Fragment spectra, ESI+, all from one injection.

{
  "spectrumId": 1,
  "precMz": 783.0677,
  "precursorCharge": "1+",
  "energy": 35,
  "peaks": [[303.0474, 100, "C15H11O7+"], [277.0410, 41], [337.0581, 35], [463.0316, 18], [304.1164, 13], [259.0843, 8], [429.0571, 6], [764.9467, 6], [275.1557, 6], [338.0225, 6], [318.9836, 5], [278.1379, 5], [285.1195, 5], [464.1096, 4]]
}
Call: Tentative composition C34H23O22+. A better scan would help confirm this. tR 19.4 min.

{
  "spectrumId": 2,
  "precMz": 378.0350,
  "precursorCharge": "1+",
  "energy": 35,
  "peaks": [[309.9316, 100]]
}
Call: Likely inorganic or metal-containing ion. A better scan would help confirm this. tR 19.4 min.

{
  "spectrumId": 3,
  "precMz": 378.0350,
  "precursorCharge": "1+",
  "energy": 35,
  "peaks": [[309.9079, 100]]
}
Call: Likely inorganic or metal-containing ion. A better scan would help confirm this. tR 19.5 min.

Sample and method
Listed for the study as a whole: Jatropha curcas, blank sample
Acquired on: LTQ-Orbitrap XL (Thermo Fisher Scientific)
Sample: dev stage: stage 3; isolate: KDRI2022_SE15_JC0003; organism: Jatropha curcas; tissue: fruit
Dataset: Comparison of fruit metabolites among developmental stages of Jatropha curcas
